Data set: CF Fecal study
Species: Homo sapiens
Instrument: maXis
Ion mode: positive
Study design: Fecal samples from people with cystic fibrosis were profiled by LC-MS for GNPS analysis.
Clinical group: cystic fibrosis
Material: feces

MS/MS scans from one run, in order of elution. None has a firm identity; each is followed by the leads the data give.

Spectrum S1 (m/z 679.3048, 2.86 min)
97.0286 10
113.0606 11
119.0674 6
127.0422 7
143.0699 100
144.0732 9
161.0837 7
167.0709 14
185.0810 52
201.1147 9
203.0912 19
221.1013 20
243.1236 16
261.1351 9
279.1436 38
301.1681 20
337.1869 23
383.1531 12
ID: Small ions: 167.0709 C9H11O3+, 97.0286 C5H5O2+. No formula scored well. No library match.

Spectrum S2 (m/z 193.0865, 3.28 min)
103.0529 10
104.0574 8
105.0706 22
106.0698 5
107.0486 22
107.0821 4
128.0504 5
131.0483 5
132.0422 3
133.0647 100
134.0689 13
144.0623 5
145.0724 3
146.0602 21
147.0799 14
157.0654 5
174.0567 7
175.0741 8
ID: Best ion formula, uncertain: C11H13O3+. This spectrum alone may not be enough to confirm it.
Peaks: 157.0654 C11H9O+ (loss of 2 H2O) | 147.0799 C10H11O+ (loss of CH2O2) | 133.0647 C9H9O+ (loss of C2H4O2) | 131.0483 C9H7O+ (loss of C2H6O2) | 107.0486 C7H7O+ (loss of C4H6O2) | 105.0706 C8H9+ (loss of C3H4O3)

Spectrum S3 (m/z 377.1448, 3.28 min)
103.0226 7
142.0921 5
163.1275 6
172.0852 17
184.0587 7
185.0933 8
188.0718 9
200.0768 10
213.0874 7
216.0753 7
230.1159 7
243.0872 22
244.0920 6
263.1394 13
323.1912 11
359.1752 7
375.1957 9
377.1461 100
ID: [M+H]+ of C17H20N4O6; probably Riboflavin, Cc1cc2nc3c(=O)[nH]c(=O)nc-3n(CC(O)C(O)C(O)CO)c2cc1C or a near isomer.

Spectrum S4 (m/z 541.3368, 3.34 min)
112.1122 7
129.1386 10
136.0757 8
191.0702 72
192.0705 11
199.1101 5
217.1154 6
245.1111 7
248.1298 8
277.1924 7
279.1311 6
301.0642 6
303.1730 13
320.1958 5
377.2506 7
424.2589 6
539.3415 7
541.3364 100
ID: Likely formula C30H44N4O5 ([M+H]+, ion C30H45N4O5+). This scan alone may not settle the call.
Peaks: 541.3364 C30H45N4O5+ (precursor) | 424.2589 C25H34N3O3+ | 320.1958 C17H26N3O3+ | 277.1924 C16H25N2O2+ | 248.1298 C17H16N2+• | 191.0702 C11H11O3+ | 136.0757 C8H10NO+ | 129.1386 C7H17N2+ | 112.1122 C7H14N+

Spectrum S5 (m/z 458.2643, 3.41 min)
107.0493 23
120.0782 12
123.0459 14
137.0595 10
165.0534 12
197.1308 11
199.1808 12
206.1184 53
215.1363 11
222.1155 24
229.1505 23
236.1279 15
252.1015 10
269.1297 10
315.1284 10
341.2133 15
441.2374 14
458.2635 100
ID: Best ion formula, uncertain: C25H36N3O5+.
Peaks: 458.2635 C25H36N3O5+ (precursor) | 441.2374 C25H33N2O5+ (loss of NH3) | 269.1297 C16H17N2O2+ | 252.1015 C16H14NO2+ | 236.1279 C13H18NO3+ | 222.1155 C15H14N2+• | 206.1184 C12H16NO2+ | 199.1808 C11H23N2O+ | 165.0534 C7H7N3O2+• | 137.0595 C8H9O2+ | 107.0493 C7H7O+

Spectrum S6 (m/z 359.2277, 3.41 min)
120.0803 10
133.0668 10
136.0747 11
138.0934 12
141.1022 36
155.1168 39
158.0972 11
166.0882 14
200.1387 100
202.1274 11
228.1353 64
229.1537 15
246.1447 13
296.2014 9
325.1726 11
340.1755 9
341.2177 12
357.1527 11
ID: Likely formula C16H30N4O5 ([M+H]+, ion C16H31N4O5+).
Structure candidates for C16H30N4O5 [M+H]+, most likely first: Asn-Ile-Ile, CCC(C)C(NC(=O)C(NC(=O)C(N)CC(N)=O)C(C)CC)C(=O)O, p=0.07 | Asn-Leu-Leu, CC(C)CC(NC(=O)C(CC(C)C)NC(=O)C(N)CC(N)=O)C(=O)O, p=0.05 | none of these, p=0.88
Peaks: 341.2177 C16H29N4O4+ (loss of H2O) | 246.1447 C10H20N3O4+ | 229.1537 C11H21N2O3+ | 200.1387 C9H18N3O2+ | 158.0972 C11H12N+ | 155.1168 C8H15N2O+ | 141.1022 C7H13N2O+ | 120.0803 C8H10N+

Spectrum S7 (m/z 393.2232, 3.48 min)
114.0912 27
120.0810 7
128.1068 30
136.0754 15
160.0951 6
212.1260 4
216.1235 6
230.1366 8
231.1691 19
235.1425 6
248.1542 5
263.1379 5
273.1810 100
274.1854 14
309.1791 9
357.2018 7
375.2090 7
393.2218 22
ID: Precursor loses C6H10O5 to 231.1691. Tentative formulas, best first: C17H33N2O8+, score 0.55. Top candidate: [M+H]+ of C17H32N2O8. If C17H33N2O8+: peaks explained: 357.2018 C17H29N2O6+, 309.1791 C16H25N2O4+, 273.1810 C13H25N2O4+, 263.1379 C14H19N2O3+, 231.1691 C11H23N2O3+, 216.1235 C10H18NO4+, 136.0754 C8H10NO+, 128.1068 C7H14NO+, 120.0810 C8H10N+, 114.0912 C6H12NO+. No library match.

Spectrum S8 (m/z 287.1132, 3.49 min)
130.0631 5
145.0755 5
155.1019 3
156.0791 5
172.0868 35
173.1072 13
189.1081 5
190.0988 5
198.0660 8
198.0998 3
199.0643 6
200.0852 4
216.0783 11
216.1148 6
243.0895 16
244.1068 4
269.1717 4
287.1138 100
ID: Likely 10-(2-hydroxyethyl)-7,8-dimethylbenzo[g]pteridine-2,4-dione, Cc1cc2nc3c(=O)[nH]c(=O)nc-3n(CCO)c2cc1C (C14H14N4O3, [M+H]+).
Structure candidates for C14H14N4O3 [M+H]+, most likely first: 10-(2-hydroxyethyl)-7,8-dimethylbenzo[g]pteridine-2,4-dione, Cc1cc2nc3c(=O)[nH]c(=O)nc-3n(CCO)c2cc1C, p=0.74 | none of these, p=0.26
Peaks: 287.1138 C14H15N4O3+ (precursor) | 244.1068 C13H14N3O2+ (loss of HNCO) | 198.0660 C11H8N3O+ (loss of C3H7NO2) | 190.0988 C12H14O2+• | 173.1072 C11H13N2+ | 172.0868 C10H10N3+ | 145.0755 C9H9N2+

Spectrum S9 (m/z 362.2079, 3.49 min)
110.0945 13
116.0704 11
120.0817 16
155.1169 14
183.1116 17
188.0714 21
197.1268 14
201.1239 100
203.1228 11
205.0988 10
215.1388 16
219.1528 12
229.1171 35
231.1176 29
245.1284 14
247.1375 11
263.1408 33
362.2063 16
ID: Small ions: 116.0704 C5H10NO2+. Tentative formulas, best first: C19H28N3O4+, score 0.15. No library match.

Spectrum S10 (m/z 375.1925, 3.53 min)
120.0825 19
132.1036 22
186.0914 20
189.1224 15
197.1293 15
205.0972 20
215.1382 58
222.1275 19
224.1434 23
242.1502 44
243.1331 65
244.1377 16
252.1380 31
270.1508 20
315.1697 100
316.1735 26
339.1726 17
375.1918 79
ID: Likely formula C20H26N2O5 ([M+H]+, ion C20H27N2O5+).
Peaks: 375.1918 C20H27N2O5+ (precursor) | 315.1697 C18H23N2O3+ (loss of C2H4O2) | 252.1380 C17H18NO+ | 243.1331 C11H19N2O4+ | 224.1434 C16H18N+ | 222.1275 C16H16N+ | 215.1382 C10H19N2O3+ | 205.0972 C11H13N2O2+ | 197.1293 C10H17N2O2+ | 189.1224 C8H17N2O3+ | 186.0914 C12H12NO+

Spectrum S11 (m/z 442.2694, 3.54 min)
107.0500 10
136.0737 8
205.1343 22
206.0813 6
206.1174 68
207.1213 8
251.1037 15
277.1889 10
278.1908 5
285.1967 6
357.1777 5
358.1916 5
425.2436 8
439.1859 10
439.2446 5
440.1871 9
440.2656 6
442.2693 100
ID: Best ion formula, uncertain: C25H36N3O4+.
Peaks: 442.2693 C25H36N3O4+ (precursor) | 425.2436 C25H33N2O4+ (loss of NH3) | 358.1916 C23H24N3O+ (loss of C2H12O3) | 285.1967 C18H25N2O+ | 278.1908 C20H24N+ | 251.1037 C12H15N2O4+ | 206.1174 C12H16NO2+ | 206.0813 C11H12NO3+ | 205.1343 C12H17N2O+ | 107.0500 C7H7O+

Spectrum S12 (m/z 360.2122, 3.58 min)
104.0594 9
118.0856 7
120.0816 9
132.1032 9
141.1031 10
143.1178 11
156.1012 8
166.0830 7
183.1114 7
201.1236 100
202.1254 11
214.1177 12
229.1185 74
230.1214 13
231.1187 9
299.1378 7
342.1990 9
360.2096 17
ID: Best ion formula, uncertain: C16H30N3O6+. This scan alone may not settle the call.
Structure candidates for C16H29N3O6 [M+H]+, most likely first: Asp-Ile-Leu, CCC(C)C(NC(=O)C(N)CC(=O)O)C(=O)NC(CC(C)C)C(=O)O, p=0.12 | Asp-Ile-Ile, CCC(C)C(NC(=O)C(NC(=O)C(N)CC(=O)O)C(C)CC)C(=O)O, p=0.10 | Asp-Leu-Leu, CC(C)CC(NC(=O)C(CC(C)C)NC(=O)C(N)CC(=O)O)C(=O)O, p=0.07 | Leu-Asp-Leu, CC(C)CC(N)C(=O)NC(CC(=O)O)C(=O)NC(CC(C)C)C(=O)O, p=0.06 | Asp-Leu-Ile, CCC(C)C(NC(=O)C(CC(C)C)NC(=O)C(N)CC(=O)O)C(=O)O, p=0.05 | none of these, p=0.60
Peaks: 360.2096 C16H30N3O6+ (precursor) | 229.1185 C10H17N2O4+ | 214.1177 C9H16N3O3+ | 201.1236 C9H17N2O3+ | 166.0830 C4H12N3O4+ | 156.1012 C8H14NO2+ | 143.1178 C7H15N2O+ | 141.1031 C7H13N2O+ | 120.0816 C8H10N+ | 118.0856 C5H12NO2+

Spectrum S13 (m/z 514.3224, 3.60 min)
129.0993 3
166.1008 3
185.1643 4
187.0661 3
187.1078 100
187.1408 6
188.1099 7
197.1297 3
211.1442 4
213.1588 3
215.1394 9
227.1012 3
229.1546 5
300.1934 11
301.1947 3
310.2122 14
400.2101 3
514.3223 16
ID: Likely formula C24H43N5O7 ([M+H]+, ion C24H44N5O7+).
Peaks: 514.3223 C24H44N5O7+ (precursor) | 310.2122 C16H28N3O3+ | 229.1546 C11H21N2O3+ | 215.1394 C10H19N2O3+ | 187.1078 C8H15N2O3+

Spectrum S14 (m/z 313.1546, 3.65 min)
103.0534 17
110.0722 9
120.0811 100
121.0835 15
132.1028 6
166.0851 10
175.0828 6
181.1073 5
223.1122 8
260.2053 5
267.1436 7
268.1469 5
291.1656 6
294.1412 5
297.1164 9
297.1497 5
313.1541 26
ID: [M+H]+ of C18H20N2O3; probably Phe-Phe, NC(Cc1ccccc1)C(=O)NC(Cc1ccccc1)C(=O)O or a near isomer. Class: Carboxylic acids and derivatives. This scan alone may not settle the call.
Structure candidates for C18H20N2O3 [M+H]+, most likely first: Phe-Phe, NC(Cc1ccccc1)C(=O)NC(Cc1ccccc1)C(=O)O, p=0.80 | none of these, p=0.20
Peaks: 313.1541 C18H21N2O3+ (precursor) | 223.1122 C16H15O+ (loss of C2H6N2O2) | 132.1028 C6H14NO2+ | 120.0811 C8H10N+ | 103.0534 C8H7+

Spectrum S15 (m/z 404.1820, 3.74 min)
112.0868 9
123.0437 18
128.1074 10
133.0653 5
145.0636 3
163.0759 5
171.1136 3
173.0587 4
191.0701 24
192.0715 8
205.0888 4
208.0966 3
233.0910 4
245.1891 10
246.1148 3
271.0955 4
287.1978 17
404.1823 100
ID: Tentative formulas, best first: C20H26N3O6+, score 0.51. Top candidate: [M+H]+ of C20H25N3O6. If C20H26N3O6+: fragment formulas: 271.0955 C16H15O4+, 245.1891 C17H25O+, 233.0910 C12H13N2O3+, 208.0966 C11H14NO3+, 191.0701 C11H11O3+, 173.0587 C11H9O2+, 171.1136 C8H15N2O2+, 163.0759 C10H11O2+, 133.0653 C9H9O+, 128.1074 C7H14NO+, 123.0437 C7H7O2+, 112.0868 C5H10N3+. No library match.

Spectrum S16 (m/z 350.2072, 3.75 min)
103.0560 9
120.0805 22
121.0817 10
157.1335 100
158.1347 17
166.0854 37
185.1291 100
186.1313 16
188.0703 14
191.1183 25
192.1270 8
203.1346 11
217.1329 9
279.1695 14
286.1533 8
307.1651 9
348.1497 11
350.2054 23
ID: Tentatively Ala-Leu-Phe, CC(C)CC(NC(=O)C(C)N)C(=O)NC(Cc1ccccc1)C(=O)O or a related isomer (C18H27N3O4, [M+H]+).
Structure candidates for C18H27N3O4 [M+H]+, most likely first: Ala-Leu-Phe, CC(C)CC(NC(=O)C(C)N)C(=O)NC(Cc1ccccc1)C(=O)O, p=0.27 | Ala-Ile-Phe, CCC(C)C(NC(=O)C(C)N)C(=O)NC(Cc1ccccc1)C(=O)O, p=0.07 | none of these, p=0.66
Peaks: 350.2054 C18H28N3O4+ (precursor) | 307.1651 C16H23N2O4+ (loss of C2H5N) | 286.1533 C16H20N3O2+ (loss of C2H8O2) | 279.1695 C15H23N2O3+ (loss of C3H5NO) | 217.1329 C13H17N2O+ | 191.1183 C11H15N2O+ | 188.0703 C11H10NO2+ | 185.1291 C9H17N2O2+ | 166.0854 C9H12NO2+ | 157.1335 C8H17N2O+ | 120.0805 C8H10N+

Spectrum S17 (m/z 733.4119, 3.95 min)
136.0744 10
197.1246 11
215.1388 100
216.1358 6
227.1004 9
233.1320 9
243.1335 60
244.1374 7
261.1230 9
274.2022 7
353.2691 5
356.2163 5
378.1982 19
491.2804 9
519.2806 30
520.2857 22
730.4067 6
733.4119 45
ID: Likely formula C36H56N6O10 ([M+H]+, ion C36H57N6O10+).
Peaks: 733.4119 C36H57N6O10+ (precursor) | 520.2857 C23H42N3O10+ | 519.2806 C26H39N4O7+ | 261.1230 C14H17N2O3+ | 243.1335 C11H19N2O4+ | 233.1320 C18H17+ | 215.1388 C10H19N2O3+ | 197.1246 C5H17N4O4+ | 136.0744 C6H8N4+•

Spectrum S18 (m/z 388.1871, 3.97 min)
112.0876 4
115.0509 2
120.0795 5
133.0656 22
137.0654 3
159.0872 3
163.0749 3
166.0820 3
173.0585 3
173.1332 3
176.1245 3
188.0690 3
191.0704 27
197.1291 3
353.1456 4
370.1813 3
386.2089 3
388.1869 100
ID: Best ion formula, uncertain: C20H26N3O5+.
Peaks: 388.1869 C20H26N3O5+ (precursor) | 197.1291 C10H17N2O2+ | 191.0704 C11H11O3+ | 173.1332 C13H17+ | 173.0585 C9H7N3O+• | 166.0820 C4H12N3O4+ | 163.0749 C10H11O2+ | 133.0656 C9H9O+ | 115.0509 C4H7N2O2+ | 112.0876 C5H10N3+

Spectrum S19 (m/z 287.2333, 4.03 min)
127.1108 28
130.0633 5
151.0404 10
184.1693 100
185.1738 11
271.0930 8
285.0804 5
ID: Likely carboxymethyl-dimethyl-[3-(octanoylamino)propyl]azanium, CCCCCCCC(=O)NCCC[N+](C)(C)CC(=O)[O-] (C15H30N2O3, [M+H]+).
Structure candidates for C15H30N2O3 [M+H]+, most likely first: carboxymethyl-dimethyl-[3-(octanoylamino)propyl]azanium, CCCCCCCC(=O)NCCC[N+](C)(C)CC(=O)[O-], p=0.81 | none of these, p=0.19
Peaks: 184.1693 C11H22NO+ from *CCCNC(=O)CCCCCCC | 127.1108 C8H15O+ from *C(=O)CCCCCCC

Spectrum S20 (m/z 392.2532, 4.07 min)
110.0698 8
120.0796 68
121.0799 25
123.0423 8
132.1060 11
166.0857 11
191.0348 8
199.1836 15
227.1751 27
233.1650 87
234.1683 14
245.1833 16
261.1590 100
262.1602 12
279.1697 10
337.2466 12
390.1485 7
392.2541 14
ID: Tentatively Phe-Ile-Leu, CCC(C)C(NC(=O)C(N)Cc1ccccc1)C(=O)NC(CC(C)C)C(=O)O or a related isomer (C21H33N3O4, [M+H]+). Class: Polypeptides.
Peaks: 392.2541 C21H34N3O4+ (precursor) | 337.2466 C19H33N2O3+ (loss of C2HNO) | 279.1697 C15H23N2O3+ | 261.1590 C15H21N2O2+ | 233.1650 C14H21N2O+ | 227.1751 C12H23N2O2+ | 191.0348 C10H7O4+ | 166.0857 C9H12NO2+

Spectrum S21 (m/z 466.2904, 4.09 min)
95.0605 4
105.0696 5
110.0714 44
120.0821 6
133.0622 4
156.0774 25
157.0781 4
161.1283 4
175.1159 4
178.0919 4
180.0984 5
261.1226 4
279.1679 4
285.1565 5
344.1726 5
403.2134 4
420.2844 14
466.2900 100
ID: Precursor loses CH2O2 to 420.2844. Small ions: 105.0696 C8H9+, 95.0605 C5H7N2+. No formula scored well. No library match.

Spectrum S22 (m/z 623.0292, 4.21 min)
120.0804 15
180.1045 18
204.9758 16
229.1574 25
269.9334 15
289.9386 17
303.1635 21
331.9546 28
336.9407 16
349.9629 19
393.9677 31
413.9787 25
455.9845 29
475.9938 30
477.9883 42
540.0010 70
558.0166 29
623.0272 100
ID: Small ions: 120.0804 C8H10N+. No formula scored well. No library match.

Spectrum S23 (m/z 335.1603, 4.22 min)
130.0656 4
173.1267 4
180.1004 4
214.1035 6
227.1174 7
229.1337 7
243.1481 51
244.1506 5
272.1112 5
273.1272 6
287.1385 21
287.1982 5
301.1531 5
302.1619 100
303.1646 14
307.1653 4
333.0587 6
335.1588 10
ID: Tentative formulas, best first: C17H23N2O5+, score 0.39. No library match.

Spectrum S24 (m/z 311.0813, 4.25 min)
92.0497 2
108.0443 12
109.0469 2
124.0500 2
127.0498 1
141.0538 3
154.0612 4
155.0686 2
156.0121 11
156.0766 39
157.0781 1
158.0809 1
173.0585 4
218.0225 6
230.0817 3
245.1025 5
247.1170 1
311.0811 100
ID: Likely Sulfadimethoxine, COc1cc(NS(=O)(=O)c2ccc(N)cc2)nc(OC)n1 (C12H14N4O4S, [M+H]+).
Structure candidates for C12H14N4O4S [M+H]+, most likely first: Sulfadimethoxine, COc1cc(NS(=O)(=O)c2ccc(N)cc2)nc(OC)n1, p=0.78 | sulphamoprine, COc1cc(OC)nc(NS(=O)(=O)c2ccc(N)cc2)n1, p=0.09 | Sulfadoxine, COc1ncnc(NS(=O)(=O)c2ccc(N)cc2)c1OC, p=0.05 | none of these, p=0.08
Peaks: 311.0811 C12H15N4O4S+ (precursor) | 245.1025 C12H13N4O2+ (loss of H2O2S) | 218.0225 C6H8N3O4S+ from *S(=O)(=O)Nc1cc(OC)nc(OC)n1 | 156.0766 C6H10N3O2+ from *Nc1cc(OC)nc(OC)n1 | 156.0121 C6H6NO2S+ from *S(=O)(=O)c1ccc(N)cc1 | 154.0612 C6H8N3O2+ from *Nc1cc(OC)nc(OC)n1 | 141.0538 C7H9O3+ | 124.0500 C5H6N3O+ | 108.0443 C6H6NO+ | 92.0497 C6H6N+ from *c1ccc(N)cc1

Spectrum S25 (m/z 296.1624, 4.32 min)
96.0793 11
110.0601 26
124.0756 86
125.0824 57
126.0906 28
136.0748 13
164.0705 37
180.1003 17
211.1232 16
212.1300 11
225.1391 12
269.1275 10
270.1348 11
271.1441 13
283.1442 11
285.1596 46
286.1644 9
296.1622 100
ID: Small ions: 110.0601 C6H8NO+. No formula scored well. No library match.
